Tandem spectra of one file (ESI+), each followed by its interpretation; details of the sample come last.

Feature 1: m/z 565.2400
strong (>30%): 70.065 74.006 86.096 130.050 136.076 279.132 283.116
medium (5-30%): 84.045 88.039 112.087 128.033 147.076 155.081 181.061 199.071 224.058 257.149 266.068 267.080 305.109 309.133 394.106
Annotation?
Low-mass fragments fit 155.081 C7H11N2O2+, 136.076 C8H10NO+, 130.050 C5H8NO3+, 112.087 C5H10N3+, 88.039 C3H6NO2+, 86.096 C5H12N+, 84.045 C4H6NO+, 70.065 C4H8N+. Commonly read as 136.076 (tyrosine immonium), 86.096 (leucine or isoleucine immonium), 84.045 (glutamate or glutamine fragment), though other structures fit. Retention time: 2.6 min.

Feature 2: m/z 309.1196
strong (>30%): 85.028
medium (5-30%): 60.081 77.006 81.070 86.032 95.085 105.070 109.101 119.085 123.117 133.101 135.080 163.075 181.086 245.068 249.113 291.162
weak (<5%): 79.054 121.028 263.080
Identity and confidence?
Low-mass fragments fit 135.080 C9H11O+, 119.085 C9H11+, 109.101 C8H13+, 105.070 C8H9+, 95.085 C7H11+, 85.028 C4H5O2+, 81.070 C6H9+, 60.081 C3H10N+. Commonly read as 85.028 (the acylcarnitine marker), though other structures fit. Retention time: 3.2 min.

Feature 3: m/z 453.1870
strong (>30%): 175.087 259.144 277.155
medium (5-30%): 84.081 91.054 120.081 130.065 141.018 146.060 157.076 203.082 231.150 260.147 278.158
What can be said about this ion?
Ion formula probably C21H29N2O9+. Retention time: 2.8 min.

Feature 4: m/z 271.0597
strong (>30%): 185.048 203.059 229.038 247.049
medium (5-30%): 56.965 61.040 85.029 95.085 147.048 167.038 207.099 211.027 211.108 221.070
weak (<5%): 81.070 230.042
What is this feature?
Low-mass fragments fit 85.029 C4H5O2+. Retention time: 2.3 min.

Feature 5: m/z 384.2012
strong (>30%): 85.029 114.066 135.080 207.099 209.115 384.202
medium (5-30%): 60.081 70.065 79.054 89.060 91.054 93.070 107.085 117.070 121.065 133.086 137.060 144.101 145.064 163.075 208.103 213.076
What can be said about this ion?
Ion C19H30NO7+, likely [M+H]+ of C19H29NO7; structure open. Retention time: 2.8 min.

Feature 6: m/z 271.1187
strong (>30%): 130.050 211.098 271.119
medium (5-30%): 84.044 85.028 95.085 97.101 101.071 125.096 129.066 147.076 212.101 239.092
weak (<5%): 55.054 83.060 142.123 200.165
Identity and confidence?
Ion formula probably C13H19O6+. Another ion of the same compound would help confirm this. Retention time: 3.1 min.

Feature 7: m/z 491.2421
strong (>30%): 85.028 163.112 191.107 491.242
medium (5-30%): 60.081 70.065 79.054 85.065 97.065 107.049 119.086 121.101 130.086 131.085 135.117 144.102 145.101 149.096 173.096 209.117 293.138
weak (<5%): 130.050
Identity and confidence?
Tentative formulas, best first: C22H39N2O8S+ 0.12. Low-mass fragments fit 163.112 C11H15O+, 145.101 C11H13+, 144.102 C7H14NO2+, 130.086 C6H12NO2+, 107.049 C7H7O+, 85.065 C5H9O+, 85.028 C4H5O2+, 60.081 C3H10N+. Commonly read as 85.028 (the acylcarnitine marker), though other structures fit. Retention time: 2.7 min.

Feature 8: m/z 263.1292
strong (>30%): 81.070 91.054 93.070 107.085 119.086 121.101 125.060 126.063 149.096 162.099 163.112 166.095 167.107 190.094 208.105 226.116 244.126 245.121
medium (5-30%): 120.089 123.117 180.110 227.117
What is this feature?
Low-mass fragments fit 163.112 C11H15O+, 149.096 C10H13O+, 125.060 C7H9O2+, 121.101 C9H13+, 119.086 C9H11+, 107.085 C8H11+, 91.054 C7H7+, 81.070 C6H9+. Commonly read as 91.054 (benzyl or tropylium), though other structures fit. Retention time: 2.6 min.

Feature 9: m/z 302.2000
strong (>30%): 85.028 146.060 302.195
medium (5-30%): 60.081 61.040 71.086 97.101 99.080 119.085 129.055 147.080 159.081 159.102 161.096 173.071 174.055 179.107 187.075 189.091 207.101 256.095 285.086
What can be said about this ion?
Low-mass fragments fit 99.080 C6H11O+, 97.101 C7H13+, 85.028 C4H5O2+, 71.086 C5H11+, 60.081 C3H10N+. Commonly read as 85.028 (the acylcarnitine marker), though other structures fit. Retention time: 3.1 min.

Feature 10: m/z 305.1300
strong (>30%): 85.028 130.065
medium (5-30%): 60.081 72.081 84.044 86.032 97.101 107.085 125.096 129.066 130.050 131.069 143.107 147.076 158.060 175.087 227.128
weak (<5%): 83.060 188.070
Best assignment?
Low-mass fragments fit 147.076 C5H11N2O3+, 130.065 C9H8N+, 130.050 C5H8NO3+, 129.066 C5H9N2O2+, 125.096 C8H13O+, 97.101 C7H13+, 85.028 C4H5O2+, 60.081 C3H10N+. Commonly read as 130.065 (indole methylene), 85.028 (the acylcarnitine marker), though other structures fit. Retention time: 2.3 min.

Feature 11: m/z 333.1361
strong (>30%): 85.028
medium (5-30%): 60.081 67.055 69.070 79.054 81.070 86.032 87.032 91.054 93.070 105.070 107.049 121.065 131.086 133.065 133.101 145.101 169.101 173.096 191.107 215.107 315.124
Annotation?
Tentative formulas, best first: C18H22ClN2O2+ 0.69; C17H22N2O3P+ 0.09. Top candidate: [M+H]+ of C18H21ClN2O2. Low-mass fragments fit 145.101 C11H13+, 133.101 C10H13+, 131.086 C10H11+, 93.070 C7H9+, 91.054 C7H7+, 85.028 C4H5O2+, 81.070 C6H9+, 60.081 C3H10N+. Commonly read as 85.028 (the acylcarnitine marker), though other structures fit. Retention time: 3.0 min.

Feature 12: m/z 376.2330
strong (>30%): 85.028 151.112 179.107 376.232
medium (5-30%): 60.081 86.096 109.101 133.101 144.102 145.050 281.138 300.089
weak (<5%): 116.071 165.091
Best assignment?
Tentatively the lipid CAR 11:1;O3 (C18H33NO7, [M+H]+). Retention time: 2.8 min.

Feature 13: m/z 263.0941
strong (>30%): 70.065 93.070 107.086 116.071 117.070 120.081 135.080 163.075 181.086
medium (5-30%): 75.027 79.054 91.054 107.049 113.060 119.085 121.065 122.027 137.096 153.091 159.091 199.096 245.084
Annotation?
Tentative formulas, best first: C13H16N2O2P+ 0.10. Losses from the precursor: H2O to 245.084. Low-mass fragments fit 135.080 C9H11O+, 120.081 C8H10N+, 117.070 C9H9+, 107.086 C8H11+, 93.070 C7H9+, 91.054 C7H7+, 79.054 C6H7+, 70.065 C4H8N+. Commonly read as 120.081 (phenylalanine immonium), 91.054 (benzyl or tropylium), 70.065 (proline immonium), though other structures fit. Retention time: 2.4 min.

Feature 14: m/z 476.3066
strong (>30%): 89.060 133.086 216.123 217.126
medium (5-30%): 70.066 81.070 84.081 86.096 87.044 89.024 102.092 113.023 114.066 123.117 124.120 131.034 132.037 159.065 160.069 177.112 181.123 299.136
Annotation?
Ion formula probably C20H46NO11+. Retention time: 2.8 min.

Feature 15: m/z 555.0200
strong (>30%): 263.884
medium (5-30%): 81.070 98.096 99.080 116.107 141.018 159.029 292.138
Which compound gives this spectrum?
Low-mass fragments fit 159.029 C6H7O5+, 116.107 C6H14NO+, 99.080 C6H11O+, 98.096 C6H12N+, 81.070 C6H9+. Retention time: 2.9 min.

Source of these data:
Organism: Homo sapiens
Acquired on: Q Exactive
Preparation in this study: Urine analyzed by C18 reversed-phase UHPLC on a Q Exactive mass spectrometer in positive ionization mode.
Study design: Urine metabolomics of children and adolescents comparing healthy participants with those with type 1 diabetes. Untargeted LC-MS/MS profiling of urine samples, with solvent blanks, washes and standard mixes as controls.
Sample metadata: clinical group: healthy; method: C18 RP-UHPLC positive mode, Q Exactive; material: urine
Dataset: SEED Grants - - Urine
Keywords: GNPS, Urine, SEED Grants, Metabolomics
